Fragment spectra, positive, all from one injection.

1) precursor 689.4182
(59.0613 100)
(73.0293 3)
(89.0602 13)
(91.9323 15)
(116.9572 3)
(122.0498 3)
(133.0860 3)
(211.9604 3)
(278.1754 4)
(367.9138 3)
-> Fragments with one fitting formula: 89.0602 C4H9O2+, 59.0613 C2H7N2+. RT = 6.1 min

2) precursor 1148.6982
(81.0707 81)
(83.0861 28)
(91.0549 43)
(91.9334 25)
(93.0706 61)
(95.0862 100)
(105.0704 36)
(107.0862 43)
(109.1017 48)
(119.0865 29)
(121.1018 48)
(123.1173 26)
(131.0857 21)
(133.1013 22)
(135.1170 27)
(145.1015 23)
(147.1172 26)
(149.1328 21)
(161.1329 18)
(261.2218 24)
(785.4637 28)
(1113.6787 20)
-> Fragments with one fitting formula: 161.1329 C12H17+, 149.1328 C11H17+, 147.1172 C11H15+, 145.1015 C11H13+, 135.1170 C10H15+, 131.0857 C10H11+, 123.1173 C9H15+, 121.1018 C9H13+, 119.0865 C9H11+, 109.1017 C8H13+, 107.0862 C8H11+, 105.0704 C8H9+, 95.0862 C7H11+, 93.0706 C7H9+, 91.0549 C7H7+, 83.0861 C6H11+, 81.0707 C6H9+. Commonly read as 91.0549 (benzyl or tropylium), though other structures fit. RT = 13.1 min

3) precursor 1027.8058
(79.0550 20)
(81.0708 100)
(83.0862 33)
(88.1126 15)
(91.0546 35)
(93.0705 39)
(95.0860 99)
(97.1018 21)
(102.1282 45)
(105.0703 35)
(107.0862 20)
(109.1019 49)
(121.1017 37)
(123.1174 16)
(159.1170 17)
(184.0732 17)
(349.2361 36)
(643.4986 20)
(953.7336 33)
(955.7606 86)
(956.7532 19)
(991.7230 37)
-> Fragments with one fitting formula: 123.1174 C9H15+, 121.1017 C9H13+, 109.1019 C8H13+, 107.0862 C8H11+, 105.0703 C8H9+, 102.1282 C6H16N+, 97.1018 C7H13+, 95.0860 C7H11+, 93.0705 C7H9+, 91.0546 C7H7+, 88.1126 C5H14N+, 83.0862 C6H11+, 81.0708 C6H9+, 79.0550 C6H7+. Commonly read as 91.0546 (benzyl or tropylium), though other structures fit. RT = 13.9 min

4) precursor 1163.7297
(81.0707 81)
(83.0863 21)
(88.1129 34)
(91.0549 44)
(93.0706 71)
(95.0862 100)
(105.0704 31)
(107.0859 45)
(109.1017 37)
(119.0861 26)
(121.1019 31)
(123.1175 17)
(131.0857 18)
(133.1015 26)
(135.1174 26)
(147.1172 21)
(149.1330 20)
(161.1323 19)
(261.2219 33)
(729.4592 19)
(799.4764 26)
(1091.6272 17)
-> Fragments with one fitting formula: 149.1330 C11H17+, 147.1172 C11H15+, 135.1174 C10H15+, 133.1015 C10H13+, 123.1175 C9H15+, 121.1019 C9H13+, 119.0861 C9H11+, 109.1017 C8H13+, 107.0859 C8H11+, 105.0704 C8H9+, 95.0862 C7H11+, 93.0706 C7H9+, 91.0549 C7H7+, 88.1129 C5H14N+, 83.0863 C6H11+, 81.0707 C6H9+. Commonly read as 91.0549 (benzyl or tropylium), though other structures fit. RT = 13.7 min

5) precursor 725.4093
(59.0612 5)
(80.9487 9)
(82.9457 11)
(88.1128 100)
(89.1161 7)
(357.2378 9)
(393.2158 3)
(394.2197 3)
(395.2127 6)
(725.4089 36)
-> Ion formula C36H62NaO13+; adduct and structure open. Another ion of the same compound would help confirm this. Some main peaks are unassigned, so the spectrum may be mixed. RT = 5.3 min

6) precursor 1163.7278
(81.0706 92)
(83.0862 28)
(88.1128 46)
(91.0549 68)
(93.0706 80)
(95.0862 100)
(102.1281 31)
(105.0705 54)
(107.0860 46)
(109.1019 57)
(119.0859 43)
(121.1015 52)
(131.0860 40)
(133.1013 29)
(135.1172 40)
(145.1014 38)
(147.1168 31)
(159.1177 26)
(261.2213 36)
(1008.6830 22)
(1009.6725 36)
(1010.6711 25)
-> Fragments with one fitting formula: 159.1177 C12H15+, 145.1014 C11H13+, 135.1172 C10H15+, 131.0860 C10H11+, 121.1015 C9H13+, 119.0859 C9H11+, 109.1019 C8H13+, 107.0860 C8H11+, 105.0705 C8H9+, 102.1281 C6H16N+, 95.0862 C7H11+, 93.0706 C7H9+, 91.0549 C7H7+, 88.1128 C5H14N+, 83.0862 C6H11+, 81.0706 C6H9+. Commonly read as 91.0549 (benzyl or tropylium), though other structures fit. RT = 13.4 min

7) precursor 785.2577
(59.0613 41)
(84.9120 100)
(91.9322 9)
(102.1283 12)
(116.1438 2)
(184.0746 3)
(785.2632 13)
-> Fragments with one fitting formula: 102.1283 C6H16N+, 59.0613 C2H7N2+. RT = 4.7 min

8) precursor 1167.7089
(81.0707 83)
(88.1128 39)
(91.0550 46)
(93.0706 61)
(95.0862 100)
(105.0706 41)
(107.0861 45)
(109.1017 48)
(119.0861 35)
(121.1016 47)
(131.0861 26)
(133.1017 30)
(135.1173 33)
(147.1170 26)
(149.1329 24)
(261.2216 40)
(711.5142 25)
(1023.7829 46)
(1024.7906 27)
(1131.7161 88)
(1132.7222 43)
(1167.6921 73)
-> Fragments with one fitting formula: 149.1329 C11H17+, 135.1173 C10H15+, 133.1017 C10H13+, 131.0861 C10H11+, 121.1016 C9H13+, 119.0861 C9H11+, 109.1017 C8H13+, 107.0861 C8H11+, 105.0706 C8H9+, 95.0862 C7H11+, 93.0706 C7H9+, 91.0550 C7H7+, 88.1128 C5H14N+, 81.0707 C6H9+. Commonly read as 91.0550 (benzyl or tropylium), though other structures fit. RT = 13.8 min

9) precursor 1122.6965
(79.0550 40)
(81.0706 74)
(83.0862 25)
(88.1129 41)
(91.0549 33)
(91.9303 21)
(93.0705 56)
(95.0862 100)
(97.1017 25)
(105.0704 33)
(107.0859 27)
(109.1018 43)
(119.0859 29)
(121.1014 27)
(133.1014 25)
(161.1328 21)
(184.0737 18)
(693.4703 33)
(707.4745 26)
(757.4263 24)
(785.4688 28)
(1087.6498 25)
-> Fragments with one fitting formula: 133.1014 C10H13+, 121.1014 C9H13+, 119.0859 C9H11+, 109.1018 C8H13+, 107.0859 C8H11+, 105.0704 C8H9+, 97.1017 C7H13+, 95.0862 C7H11+, 93.0705 C7H9+, 91.0549 C7H7+, 88.1129 C5H14N+, 83.0862 C6H11+, 81.0706 C6H9+, 79.0550 C6H7+. Commonly read as 91.0549 (benzyl or tropylium), though other structures fit. RT = 13.3 min

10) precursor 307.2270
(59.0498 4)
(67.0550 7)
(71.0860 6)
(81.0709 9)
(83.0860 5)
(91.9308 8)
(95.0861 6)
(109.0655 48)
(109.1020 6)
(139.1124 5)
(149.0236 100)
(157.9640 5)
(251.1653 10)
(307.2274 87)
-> C19H31O3+; most likely C19H30O3 as [M+H]+. No structure assigned. RT = 4.8 min

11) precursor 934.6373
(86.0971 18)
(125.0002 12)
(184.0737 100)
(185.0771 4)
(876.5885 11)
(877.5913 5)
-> Best ion formula, uncertain: C54H90NNaO8P+. Another ion of the same compound would help confirm this. RT = 12.2 min.
Fragment ions: 86.0971 = C5H12N+

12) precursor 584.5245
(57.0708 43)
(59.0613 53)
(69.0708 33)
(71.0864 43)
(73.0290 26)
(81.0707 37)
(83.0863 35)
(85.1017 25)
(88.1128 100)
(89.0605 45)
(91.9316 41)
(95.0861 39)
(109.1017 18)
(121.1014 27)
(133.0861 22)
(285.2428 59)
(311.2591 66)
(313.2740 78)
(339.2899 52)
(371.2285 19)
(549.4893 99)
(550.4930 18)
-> Best ion formula, uncertain: C35H70NO5+. Class: Glycerolipids. RT = 13.5 min.
Fragment ions: 549.4893 = C35H65O4+ loss of H2O + NH3; 339.2899 = C21H39O3+; 313.2740 = C19H37O3+; 311.2591 = C19H35O3+; 285.2428 = C17H33O3+; 121.1014 = C9H13+; 109.1017 = C8H13+; 95.0861 = C7H11+; 85.1017 = C6H13+; 83.0863 = C6H11+; 81.0707 = C6H9+; 73.0290 = C3H5O2+; 71.0864 = C5H11+; 69.0708 = C5H9+; 57.0708 = C4H9+

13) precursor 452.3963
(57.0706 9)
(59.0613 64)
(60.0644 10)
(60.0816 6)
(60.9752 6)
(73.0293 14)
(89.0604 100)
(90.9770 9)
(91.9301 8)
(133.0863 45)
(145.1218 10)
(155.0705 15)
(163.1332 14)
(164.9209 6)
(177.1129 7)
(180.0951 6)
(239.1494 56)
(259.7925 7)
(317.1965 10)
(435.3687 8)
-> Tentatively CCCCCCCCCCCCCCOCCOCCOCCOCCOCCO or a related isomer (C24H50O6, [M+NH4]+). Class: Organooxygen compounds. RT = 6.0 min.
Candidates for C24H50O6 [M+NH4]+, with the chance of each: 57% CCCCCCCCCCCCCCOCCOCCOCCOCCOCCO; 43% something else
Fragment ions: 435.3687 = C24H51O6+ loss of NH3; 239.1494 = C10H23O6+; 163.1332 = C8H19O3+; 155.0705 = C8H11O3+; 73.0293 = C3H5O2+; 57.0706 = C4H9+

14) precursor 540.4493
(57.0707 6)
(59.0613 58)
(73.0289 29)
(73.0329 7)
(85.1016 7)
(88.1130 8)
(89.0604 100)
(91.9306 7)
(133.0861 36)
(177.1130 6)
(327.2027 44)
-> Best ion formula, uncertain: C28H62NO8+. RT = 6.1 min.
Candidates for C28H58O8 [M+NH4]+, with the chance of each: 41% CCCCCCCCCCCCCCOCCOCCOCCOCCOCCOCCOCCO; 59% something else
Fragment ions: 327.2027 = C14H31O8+; 85.1016 = C6H13+; 73.0289 = C3H5O2+; 57.0707 = C4H9+

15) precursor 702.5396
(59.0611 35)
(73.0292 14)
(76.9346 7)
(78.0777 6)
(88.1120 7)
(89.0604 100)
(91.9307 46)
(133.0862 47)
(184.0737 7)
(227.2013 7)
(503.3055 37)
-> Fragments with one fitting formula: 89.0604 C4H9O2+, 88.1120 C5H14N+, 73.0292 C3H5O2+, 59.0611 C2H7N2+. Commonly read as 89.0604 (polyethylene glycol unit), though other structures fit. RT = 4.5 min

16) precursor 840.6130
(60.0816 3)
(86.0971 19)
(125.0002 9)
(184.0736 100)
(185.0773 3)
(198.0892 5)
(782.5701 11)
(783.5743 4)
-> Best ion formula, uncertain: C47H87NO9P+. RT = 12.3 min.
Fragment ions: 782.5701 = C44H81NO8P+ loss of C3H6O; 198.0892 = C6H17NO4P+; 125.0002 = C2H6O4P+; 86.0971 = C5H12N+

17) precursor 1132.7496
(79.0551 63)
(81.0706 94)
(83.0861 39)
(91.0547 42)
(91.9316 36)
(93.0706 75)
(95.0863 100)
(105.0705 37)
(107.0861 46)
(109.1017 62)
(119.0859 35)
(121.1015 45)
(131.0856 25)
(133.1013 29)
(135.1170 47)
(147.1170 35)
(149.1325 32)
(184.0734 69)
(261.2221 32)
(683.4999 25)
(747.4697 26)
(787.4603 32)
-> Fragments with one fitting formula: 135.1170 C10H15+, 121.1015 C9H13+, 119.0859 C9H11+, 109.1017 C8H13+, 107.0861 C8H11+, 105.0705 C8H9+, 95.0863 C7H11+, 93.0706 C7H9+, 91.0547 C7H7+, 83.0861 C6H11+, 81.0706 C6H9+, 79.0551 C6H7+. Commonly read as 91.0547 (benzyl or tropylium), though other structures fit. RT = 12.4 min

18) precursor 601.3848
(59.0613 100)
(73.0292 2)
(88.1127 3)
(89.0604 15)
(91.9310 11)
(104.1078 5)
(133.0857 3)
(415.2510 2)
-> Fragments with one fitting formula: 104.1078 C5H14NO+, 89.0604 C4H9O2+, 59.0613 C2H7N2+. Commonly read as 89.0604 (polyethylene glycol unit), though other structures fit. Formula candidates: C34H53N2O7+ (score 0.14, explains 76%). RT = 4.5 min

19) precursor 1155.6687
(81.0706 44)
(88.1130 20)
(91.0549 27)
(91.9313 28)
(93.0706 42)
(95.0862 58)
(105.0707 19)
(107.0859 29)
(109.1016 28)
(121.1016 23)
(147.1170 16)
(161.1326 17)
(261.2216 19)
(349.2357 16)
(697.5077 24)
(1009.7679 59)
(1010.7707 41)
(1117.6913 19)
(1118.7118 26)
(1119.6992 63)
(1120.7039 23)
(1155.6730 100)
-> Losses from the precursor: HCl to 1119.6992. Fragments with one fitting formula: 121.1016 C9H13+, 109.1016 C8H13+, 107.0859 C8H11+, 105.0707 C8H9+, 95.0862 C7H11+, 93.0706 C7H9+, 91.0549 C7H7+, 88.1130 C5H14N+, 81.0706 C6H9+. Commonly read as 91.0549 (benzyl or tropylium), though other structures fit. RT = 13.3 min

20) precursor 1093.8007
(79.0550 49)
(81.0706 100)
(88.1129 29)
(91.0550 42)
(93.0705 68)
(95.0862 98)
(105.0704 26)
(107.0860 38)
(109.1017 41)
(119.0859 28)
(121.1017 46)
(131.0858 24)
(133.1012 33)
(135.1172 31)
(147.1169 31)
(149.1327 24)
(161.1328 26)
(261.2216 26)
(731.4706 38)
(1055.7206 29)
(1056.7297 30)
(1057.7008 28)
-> Fragments with one fitting formula: 135.1172 C10H15+, 131.0858 C10H11+, 121.1017 C9H13+, 119.0859 C9H11+, 109.1017 C8H13+, 107.0860 C8H11+, 105.0704 C8H9+, 95.0862 C7H11+, 93.0705 C7H9+, 91.0550 C7H7+, 88.1129 C5H14N+, 81.0706 C6H9+, 79.0550 C6H7+. Commonly read as 91.0550 (benzyl or tropylium), though other structures fit. RT = 13.7 min

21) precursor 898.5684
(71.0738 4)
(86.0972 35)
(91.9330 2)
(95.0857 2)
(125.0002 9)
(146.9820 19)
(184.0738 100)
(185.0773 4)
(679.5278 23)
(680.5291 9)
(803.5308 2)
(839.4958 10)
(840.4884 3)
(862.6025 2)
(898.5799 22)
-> Losses from the precursor: C3H9N to 839.4958. Fragments with one fitting formula: 86.0972 C5H12N+. RT = 12.3 min

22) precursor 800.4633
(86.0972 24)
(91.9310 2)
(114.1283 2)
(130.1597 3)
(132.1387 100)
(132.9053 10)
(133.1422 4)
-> Fragments with one fitting formula: 132.1387 C7H18NO+, 86.0972 C5H12N+. Commonly read as 86.0972 (leucine or isoleucine immonium), though other structures fit. RT = 4.8 min

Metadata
Organism or sample type: Homo sapiens
Acquired on: Q-Exactive
Preparation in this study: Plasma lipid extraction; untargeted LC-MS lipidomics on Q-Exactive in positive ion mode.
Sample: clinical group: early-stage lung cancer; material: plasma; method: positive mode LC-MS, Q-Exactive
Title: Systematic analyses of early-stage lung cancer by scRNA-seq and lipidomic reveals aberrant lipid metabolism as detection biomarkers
